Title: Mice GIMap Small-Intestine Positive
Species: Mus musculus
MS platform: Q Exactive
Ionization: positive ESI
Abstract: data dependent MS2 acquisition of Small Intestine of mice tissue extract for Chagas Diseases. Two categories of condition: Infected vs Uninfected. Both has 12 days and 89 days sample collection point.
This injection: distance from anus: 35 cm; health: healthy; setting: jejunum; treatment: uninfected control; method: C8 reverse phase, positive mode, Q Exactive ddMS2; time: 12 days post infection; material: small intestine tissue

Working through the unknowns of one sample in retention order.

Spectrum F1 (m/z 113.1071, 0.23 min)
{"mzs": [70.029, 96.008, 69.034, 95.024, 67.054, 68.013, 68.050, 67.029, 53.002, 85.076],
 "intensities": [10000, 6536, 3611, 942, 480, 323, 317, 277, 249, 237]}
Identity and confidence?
Best ion formula, uncertain: C6H13N2+. This ion alone may not settle the call.

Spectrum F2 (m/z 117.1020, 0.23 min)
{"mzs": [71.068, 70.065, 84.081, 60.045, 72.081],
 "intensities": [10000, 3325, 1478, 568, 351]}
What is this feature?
Assigned ions: 70.065 C4H8N+, 60.045 C2H6NO+. Ion formula C5H13N2O+; adduct and structure open. Much of the strong signal is not assigned to this ion.

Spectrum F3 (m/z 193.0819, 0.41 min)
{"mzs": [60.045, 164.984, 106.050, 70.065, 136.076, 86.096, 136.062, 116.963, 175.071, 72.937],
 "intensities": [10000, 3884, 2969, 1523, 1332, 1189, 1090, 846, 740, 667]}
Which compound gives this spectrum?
Peaks explained: 106.050 C3H8NO3+, 86.096 C5H12N+, 70.065 C4H8N+, 60.045 C2H6NO+. Best ion formula, uncertain: C6H13N2O5+. Class: Carboxylic acids and derivatives. Estimated probability 0.69.
Ranked candidates for C6H12N2O5 [M+H]+: 0.34 H-ser-ser-oh, NC(CO)C(=O)NC(CO)C(=O)O | 0.66 not listed

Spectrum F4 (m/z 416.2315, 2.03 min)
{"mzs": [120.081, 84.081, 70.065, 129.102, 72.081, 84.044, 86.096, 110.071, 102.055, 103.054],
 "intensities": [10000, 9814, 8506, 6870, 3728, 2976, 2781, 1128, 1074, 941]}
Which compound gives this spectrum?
Fragments with one fitting formula: 129.102 C6H13N2O+, 120.081 C8H10N+, 110.071 C5H8N3+, 86.096 C5H12N+, 84.081 C5H10N+, 84.044 C4H6NO+, 72.081 C4H10N+, 70.065 C4H8N+. Possible markers: 120.081 (phenylalanine immonium), 86.096 (leucine or isoleucine immonium), 84.081 (lysine or pipecolate immonium). No confident formula. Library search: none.

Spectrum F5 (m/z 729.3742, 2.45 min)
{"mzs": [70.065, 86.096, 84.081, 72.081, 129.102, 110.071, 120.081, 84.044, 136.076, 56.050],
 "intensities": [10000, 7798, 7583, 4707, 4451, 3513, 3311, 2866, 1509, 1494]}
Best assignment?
Fragments with one fitting formula: 129.102 C6H13N2O+, 120.081 C8H10N+, 110.071 C5H8N3+, 86.096 C5H12N+, 84.081 C5H10N+, 84.044 C4H6NO+, 72.081 C4H10N+, 70.065 C4H8N+. Possible markers: 120.081 (phenylalanine immonium), 110.071 (histidine immonium), 86.096 (leucine or isoleucine immonium). No confident formula. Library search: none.

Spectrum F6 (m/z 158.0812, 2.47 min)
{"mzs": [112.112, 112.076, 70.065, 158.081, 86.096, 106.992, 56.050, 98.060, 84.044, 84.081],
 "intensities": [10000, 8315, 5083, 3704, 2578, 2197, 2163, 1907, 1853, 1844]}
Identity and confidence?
Neutral losses: CH2O2 to 112.076, C2H4O2 to 98.060, C2H2O3 to 84.081. Ion formula C7H12NO3+; adduct and structure open. Estimated probability 1.00.

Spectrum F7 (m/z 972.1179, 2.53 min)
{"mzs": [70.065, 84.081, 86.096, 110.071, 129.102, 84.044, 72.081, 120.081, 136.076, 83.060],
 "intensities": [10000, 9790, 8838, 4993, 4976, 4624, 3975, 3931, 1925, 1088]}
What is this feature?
Fragments with one fitting formula: 129.102 C6H13N2O+, 120.081 C8H10N+, 110.071 C5H8N3+, 86.096 C5H12N+, 84.081 C5H10N+, 84.044 C4H6NO+, 72.081 C4H10N+, 70.065 C4H8N+. Possible markers: 120.081 (phenylalanine immonium), 110.071 (histidine immonium), 86.096 (leucine or isoleucine immonium). No confident formula. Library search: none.

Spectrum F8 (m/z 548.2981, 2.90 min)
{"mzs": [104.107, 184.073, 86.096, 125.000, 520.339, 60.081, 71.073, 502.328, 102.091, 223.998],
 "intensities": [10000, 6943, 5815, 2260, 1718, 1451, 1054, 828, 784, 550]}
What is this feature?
Best ion formula, uncertain: C26H47NO9P+. This spectrum alone may not be enough to confirm it. Estimated probability 0.62.
